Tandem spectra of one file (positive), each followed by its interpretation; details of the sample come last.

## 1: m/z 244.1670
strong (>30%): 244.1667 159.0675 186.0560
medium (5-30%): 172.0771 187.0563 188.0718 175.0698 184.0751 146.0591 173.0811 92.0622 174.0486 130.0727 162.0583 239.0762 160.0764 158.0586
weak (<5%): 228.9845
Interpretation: Likely formula C16H21NO ([M+H]+, ion C16H22NO+). RT = 237 s

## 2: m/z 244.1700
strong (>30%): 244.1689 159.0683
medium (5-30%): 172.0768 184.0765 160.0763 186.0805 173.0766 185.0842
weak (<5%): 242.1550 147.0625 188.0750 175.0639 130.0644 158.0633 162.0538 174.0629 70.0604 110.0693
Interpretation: [M+H]+ of C16H21NO, probably HHQ, CCCCCCCc1cc(=O)c2ccccc2[nH]1. A better scan would help confirm this. Confidence 0.88. RT = 218 s.
Structure candidates for C16H21NO [M+H]+, most likely first: HHQ, CCCCCCCc1cc(=O)c2ccccc2[nH]1 0.88 | none of these 0.12
Peak assignments: 130.0644 C9H8N+ | 160.0763 C10H10NO+ from *Cc1cc(=O)c2ccccc2[nH]1 | 172.0768 C11H10NO+ from *CCc1cc(=O)c2ccccc2[nH]1 | 244.1689 C16H22NO+ (precursor)

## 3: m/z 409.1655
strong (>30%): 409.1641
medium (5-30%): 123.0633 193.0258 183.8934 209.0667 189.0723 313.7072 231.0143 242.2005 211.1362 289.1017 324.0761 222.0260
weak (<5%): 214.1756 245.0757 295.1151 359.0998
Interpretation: The ion is C22H26NaO6+. Another ion of the same compound would help confirm this. RT = 243 s

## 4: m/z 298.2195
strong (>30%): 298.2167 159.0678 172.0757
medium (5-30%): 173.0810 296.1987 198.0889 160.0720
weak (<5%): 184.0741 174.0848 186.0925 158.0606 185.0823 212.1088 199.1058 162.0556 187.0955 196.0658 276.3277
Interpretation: [M+H]+ of C20H27NO; a weak lead is CCCCCCCCC=CCc1cc(=O)c2ccccc2[nH]1 or something close to it. Likely class: Quinolines and derivatives. Confidence 0.51. RT = 270 s.
Structure candidates for C20H27NO [M+H]+, most likely first: CCCCCCCCC=CCc1cc(=O)c2ccccc2[nH]1 0.51 | 2-[(E)-dec-1-enyl]-1-methylquinolin-4-one, CCCCCCCCC=Cc1cc(=O)c2ccccc2n1C 0.06 | 2-octyl-1-prop-1-enylquinolin-4-one, CC=Cn1c(CCCCCCCC)cc(=O)c2ccccc21 0.04 | none of these 0.39
Peak assignments: 158.0606 C10H8NO+ | 172.0757 C11H10NO+ | 184.0741 C12H10NO+ | 186.0925 C12H12NO+ | 198.0889 C13H12NO+ | 212.1088 C14H14NO+ (C6H14 lost) | 298.2167 C20H28NO+ (precursor)

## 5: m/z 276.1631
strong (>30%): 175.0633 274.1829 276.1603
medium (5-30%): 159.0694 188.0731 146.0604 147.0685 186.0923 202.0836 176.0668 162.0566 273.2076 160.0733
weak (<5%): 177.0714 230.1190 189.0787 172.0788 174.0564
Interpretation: Likely formula C16H21NO3 ([M+H]+, ion C16H22NO3+). A better scan would help confirm this. Confidence 0.80. RT = 253 s.
Structure candidates, most likely first: 2-heptyl-1,3-dihydroxyquinolin-4-one, CCCCCCCc1c(O)c(=O)c2ccccc2n1O as [M+H]+ 0.11 | 1-hydroxy-2-(7-hydroxyheptyl)quinolin-1-ium-4-ol, OCCCCCCCc1cc(O)c2ccccc2[n+]1O as [M+H]+ 0.09 | 3-hydroxy-2-(7-hydroxyheptyl)-1H-quinolin-4-one, OCCCCCCCc1nc2ccccc2c(O)c1O as [M+H]+ (in silico) 0.09 | none of these 0.71
Peak assignments: 146.0604 C9H8NO+ | 162.0566 C9H8NO2+ | 186.0923 C12H12NO+ (C4H10O2 lost) | 230.1190 C14H16NO2+ (C2H6O lost) | 276.1603 C16H22NO3+ (precursor)

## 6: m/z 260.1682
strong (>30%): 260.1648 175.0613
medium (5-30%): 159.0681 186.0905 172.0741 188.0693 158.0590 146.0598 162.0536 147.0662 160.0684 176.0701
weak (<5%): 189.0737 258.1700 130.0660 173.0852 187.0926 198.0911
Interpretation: Probably not a sample metabolite as such: calcium adduct ion, CaC15H26N+. Confidence 0.70. RT = 220 s

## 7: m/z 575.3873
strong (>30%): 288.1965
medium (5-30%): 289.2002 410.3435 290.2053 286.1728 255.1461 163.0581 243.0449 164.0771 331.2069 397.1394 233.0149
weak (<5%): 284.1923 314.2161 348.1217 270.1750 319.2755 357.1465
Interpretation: Likely formula C18H25NO2 ([2M+H]+, ion C36H51N2O4+). Likely class: Quinolines and derivatives. Another ion of the same compound would help confirm this. Confidence 0.88. RT = 272 s.
Peak assignments: 288.1965 C18H26NO2+ | 319.2755 C20H35N2O+ | 331.2069 C24H27O+ | 348.1217 C21H18NO4+ | 410.3435 C28H44NO+

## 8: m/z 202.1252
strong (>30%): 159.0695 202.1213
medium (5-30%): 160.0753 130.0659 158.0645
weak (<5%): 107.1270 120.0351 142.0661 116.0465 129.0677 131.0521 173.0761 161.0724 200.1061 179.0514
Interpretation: [M+H]+ of C13H15NO, probably 2-butyl-1H-quinolin-4-one, CCCCc1cc(=O)c2ccccc2[nH]1. Confidence 0.73. RT = 167 s.
Structure candidates for C13H15NO [M+H]+, most likely first: 2-butyl-1H-quinolin-4-one, CCCCc1cc(=O)c2ccccc2[nH]1 0.73 | 2-(2-methylpropyl)-1H-quinolin-4-one, CC(C)Cc1cc(=O)c2ccccc2[nH]1 0.03 | none of these 0.24
Peak assignments: 130.0659 C9H8N+ (C4H8O lost) | 202.1213 C13H16NO+ (precursor)

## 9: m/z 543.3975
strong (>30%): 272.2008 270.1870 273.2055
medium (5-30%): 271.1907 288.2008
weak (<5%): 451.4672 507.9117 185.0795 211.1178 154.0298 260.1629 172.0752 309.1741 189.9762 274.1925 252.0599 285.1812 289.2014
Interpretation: Ion formula probably C36H51N2O2+. Confidence 0.77. RT = 270 s.
Peak assignments: 270.1870 C18H24NO+ | 272.2008 C18H26NO+

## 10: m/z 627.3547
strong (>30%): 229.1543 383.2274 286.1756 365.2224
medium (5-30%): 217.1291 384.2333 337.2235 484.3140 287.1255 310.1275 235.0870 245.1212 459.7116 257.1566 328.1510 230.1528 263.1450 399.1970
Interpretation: Ion formula probably C32H47N6O7+. A better scan would help confirm this. Confidence 0.72. RT = 171 s.
Structure candidates for C32H46N6O7 [M+H]+, most likely first: Isoleucine, L-prolyl-phenylalanyl-prolylglycyl-prolyl-, CCC(C)C(NC(=O)C1CCCN1C(=O)CNC(=O)C1CCCN1C(=O)C(Cc1ccccc1)NC(=O)C1CCCN1)C(=O)O 0.27 | none of these 0.73
Peak assignments: 217.1291 C8H17N4O3+ | 229.1543 C11H21N2O3+ | 230.1528 C15H20NO+ | 235.0870 C15H11N2O+ | 286.1756 C13H24N3O4+ | 399.1970 C16H27N6O6+

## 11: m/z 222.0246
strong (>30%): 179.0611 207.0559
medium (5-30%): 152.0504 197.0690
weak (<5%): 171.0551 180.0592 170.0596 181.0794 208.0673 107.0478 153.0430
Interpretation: Probably not a sample metabolite as such: calcium adduct ion, CaC9H12NOS+. A better scan would help confirm this. Confidence 0.60. RT = 202 s

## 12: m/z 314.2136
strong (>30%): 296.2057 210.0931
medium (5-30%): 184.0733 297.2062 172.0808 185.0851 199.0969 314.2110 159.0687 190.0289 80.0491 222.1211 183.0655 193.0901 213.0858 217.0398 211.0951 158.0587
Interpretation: Ion formula probably C20H28NO2+. RT = 245 s

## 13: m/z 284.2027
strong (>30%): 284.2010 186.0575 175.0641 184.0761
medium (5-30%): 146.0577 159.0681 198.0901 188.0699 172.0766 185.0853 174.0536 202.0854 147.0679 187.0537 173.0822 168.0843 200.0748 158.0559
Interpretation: Probably not a sample metabolite as such: calcium adduct ion, CaC13H30N3O+. Confidence 0.91. RT = 274 s

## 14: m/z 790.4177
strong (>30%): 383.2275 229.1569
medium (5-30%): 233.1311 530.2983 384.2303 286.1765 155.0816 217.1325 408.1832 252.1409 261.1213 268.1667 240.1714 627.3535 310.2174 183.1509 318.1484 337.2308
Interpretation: [M+H]+ of C41H55N7O9; a weak lead is CCC(C)C(NC(=O)C1CCCN1C(=O)CNC(=O)C1CCCN1C(=O)C(Cc1ccccc1)NC(=O)C1CCCN1C(=O)C(N)Cc1ccc(O)cc1)C(=O)O or something close to it. Confidence 0.61. RT = 173 s.
Structure candidates for C41H55N7O9 [M+H]+, most likely first: CCC(C)C(NC(=O)C1CCCN1C(=O)CNC(=O)C1CCCN1C(=O)C(Cc1ccccc1)NC(=O)C1CCCN1C(=O)C(N)Cc1ccc(O)cc1)C(=O)O 0.61 | none of these 0.39
Peak assignments: 155.0816 C7H11N2O2+ | 183.1509 C10H19N2O+ | 217.1325 C13H17N2O+ | 240.1714 C12H22N3O2+

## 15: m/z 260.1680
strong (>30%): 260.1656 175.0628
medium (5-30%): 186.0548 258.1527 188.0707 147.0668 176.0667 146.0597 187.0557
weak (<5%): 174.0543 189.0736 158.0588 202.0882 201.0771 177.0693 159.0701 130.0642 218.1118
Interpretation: Likely formula C16H21NO2 ([M+H]+, ion C16H22NO2+). Confidence 0.76. RT = 260 s.
Structure candidates for C16H21NO2 [M+H]+, most likely first: 2-heptyl-3-hydroxy-4(1H)-Quinolone, CCCCCCCc1nc2ccccc2c(O)c1O 0.38 | none of these 0.62
Peak assignments: 146.0597 C9H8NO+ | 158.0588 C10H8NO+ | 174.0543 C10H8NO2+ (C6H14 lost) | 188.0707 C11H10NO2+ (C5H12 lost) | 202.0882 C12H12NO2+ (C4H10 lost) | 260.1656 C16H22NO2+ (precursor)

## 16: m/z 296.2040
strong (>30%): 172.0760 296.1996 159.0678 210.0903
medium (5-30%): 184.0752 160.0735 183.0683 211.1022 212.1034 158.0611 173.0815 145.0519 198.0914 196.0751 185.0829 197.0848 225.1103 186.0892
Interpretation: Ion formula probably C20H26NO+. Confidence 0.79. RT = 287 s.
Peak assignments: 158.0611 C10H8NO+ | 172.0760 C11H10NO+ | 184.0752 C12H10NO+ | 186.0892 C12H12NO+ | 196.0751 C13H10NO+ | 198.0914 C13H12NO+ (C7H14 lost) | 210.0903 C14H12NO+ (C6H14 lost) | 296.1996 C20H26NO+ (precursor)

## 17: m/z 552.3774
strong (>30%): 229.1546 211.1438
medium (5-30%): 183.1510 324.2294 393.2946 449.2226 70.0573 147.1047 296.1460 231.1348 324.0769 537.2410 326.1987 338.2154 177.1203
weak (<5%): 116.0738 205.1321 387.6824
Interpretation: Ion formula probably C28H50N5O6+. Confidence 0.64. RT = 175 s.
Structure candidates for C28H49N5O6 [M+H]+, most likely first: CCC(C)C(N)C(=O)N1CCCC1C(=O)NC(C(=O)N1CCCC1C(=O)NC(C(=O)O)C(C)CC)C(C)CC (in silico) 0.20 | none of these 0.80
Peak assignments: 183.1510 C10H19N2O+ | 211.1438 C11H19N2O2+ | 229.1546 C11H21N2O3+ | 231.1348 C10H19N2O4+ | 324.2294 C17H30N3O3+ | 326.1987 C17H28NO5+

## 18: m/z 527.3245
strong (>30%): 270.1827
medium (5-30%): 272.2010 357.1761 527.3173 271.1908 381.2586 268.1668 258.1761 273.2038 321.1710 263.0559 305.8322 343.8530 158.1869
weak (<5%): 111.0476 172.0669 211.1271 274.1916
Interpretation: [M+Na]+ of C26H48O9; a weak lead is Rha-C10-C10, CCCCCCCC(CC(=O)O)OC(=O)CC(CCCCCCC)OC1OC(C)C(O)C(O)C1O or something close to it. A better scan would help confirm this. Confidence 0.63. RT = 258 s.
Structure candidates for C26H48O9 [M+Na]+, most likely first: Rha-C10-C10, CCCCCCCC(CC(=O)O)OC(=O)CC(CCCCCCC)OC1OC(C)C(O)C(O)C1O 0.63 | none of these 0.37
Peak assignments: 381.2586 C20H38NaO5+ | 527.3173 C26H48NaO9+ (precursor)

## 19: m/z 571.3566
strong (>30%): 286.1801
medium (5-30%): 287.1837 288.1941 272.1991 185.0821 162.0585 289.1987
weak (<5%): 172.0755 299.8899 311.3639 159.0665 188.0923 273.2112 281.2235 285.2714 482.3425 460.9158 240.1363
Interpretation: Likely formula C18H23NO2 ([2M+H]+, ion C36H47N2O4+). Another ion of the same compound would help confirm this. Confidence 0.78. RT = 262 s.
Peak assignments: 172.0755 C11H10NO+ | 185.0821 C9H13O4+ | 272.1991 C18H26NO+ | 286.1801 C18H24NO2+ | 288.1941 C18H26NO2+

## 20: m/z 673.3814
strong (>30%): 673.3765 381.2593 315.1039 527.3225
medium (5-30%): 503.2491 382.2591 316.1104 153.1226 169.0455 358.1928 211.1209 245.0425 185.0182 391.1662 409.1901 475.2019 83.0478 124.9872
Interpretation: Ion formula probably C32H58NaO13+. Confidence 0.57. RT = 287 s.
Structure candidates for C32H58O13 [M+Na]+, most likely first: Rha-Rha-C10-C10, CCCCCCCC(CC(=O)O)OC(=O)CC(CCCCCCC)OC1OC(C)C(O)C(O)C1OC1OC(C)C(O)C(O)C1O 0.39 | CCCCCCCC(CC(=O)O)OC(=O)CC(CCCCCCC)OC1OC(C)C(O)C(OC2OC(C)C(O)C(O)C2O)C1O 0.04 | CCCCCC(C)C(CC(=O)O)OC(=O)CC(OC1OC(C)C(O)C(O)C1OC1OC(C)C(O)C(O)C1O)C(C)CCCCC 0.03 | none of these 0.54
Peak assignments: 169.0455 C6H10NaO4+ | 673.3765 C32H58NaO13+ (precursor)

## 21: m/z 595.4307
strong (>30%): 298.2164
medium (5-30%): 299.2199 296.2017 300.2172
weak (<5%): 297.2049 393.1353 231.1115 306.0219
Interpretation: Ion formula probably C40H55N2O2+. Likely class: Quinolines and derivatives. Confidence 0.81. RT = 283 s.
Peak assignments: 296.2017 C20H26NO+ | 298.2164 C20H28NO+

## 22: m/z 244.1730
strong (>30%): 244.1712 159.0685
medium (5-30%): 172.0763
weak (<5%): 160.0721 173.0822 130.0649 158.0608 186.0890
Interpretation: [M+H]+ of C16H21NO, probably HHQ, CCCCCCCc1cc(=O)c2ccccc2[nH]1. A better scan would help confirm this. Confidence 0.84. RT = 232 s.
Structure candidates for C16H21NO [M+H]+, most likely first: HHQ, CCCCCCCc1cc(=O)c2ccccc2[nH]1 0.84 | none of these 0.16
Peak assignments: 172.0763 C11H10NO+ from *CCc1cc(=O)c2ccccc2[nH]1 | 244.1712 C16H22NO+ (precursor)

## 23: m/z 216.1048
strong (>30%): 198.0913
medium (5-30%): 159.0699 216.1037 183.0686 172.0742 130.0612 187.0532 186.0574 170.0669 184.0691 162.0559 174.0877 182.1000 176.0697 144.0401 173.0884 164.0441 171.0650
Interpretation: Likely formula C13H13NO2 ([M+H]+, ion C13H14NO2+). A better scan would help confirm this. Confidence 0.76. RT = 171 s.
Peak assignments: 162.0559 C9H8NO2+ (C4H6 lost) | 172.0742 C11H10NO+ (C2H4O lost) | 176.0697 C10H10NO2+ (C3H4 lost) | 198.0913 C13H12NO+ (H2O lost) | 216.1037 C13H14NO2+ (precursor)

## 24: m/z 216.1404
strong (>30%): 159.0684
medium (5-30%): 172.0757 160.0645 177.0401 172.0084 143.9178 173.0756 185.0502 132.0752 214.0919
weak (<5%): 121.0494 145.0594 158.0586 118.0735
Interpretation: Likely formula C14H17NO ([M+H]+, ion C14H18NO+). A better scan would help confirm this. Confidence 0.76. RT = 193 s.
Peak assignments: 158.0586 C10H8NO+ (C4H10 lost) | 172.0757 C11H10NO+ (C3H8 lost)

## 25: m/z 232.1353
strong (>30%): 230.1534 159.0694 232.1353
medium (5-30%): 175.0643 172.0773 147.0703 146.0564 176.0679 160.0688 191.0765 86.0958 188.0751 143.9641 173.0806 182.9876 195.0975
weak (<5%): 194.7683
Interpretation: The ion is C14H18NO2+. A better scan would help confirm this. RT = 210 s

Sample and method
Species: Pseudomonas aeruginosa
Acquired on: microTOF LC
Sample: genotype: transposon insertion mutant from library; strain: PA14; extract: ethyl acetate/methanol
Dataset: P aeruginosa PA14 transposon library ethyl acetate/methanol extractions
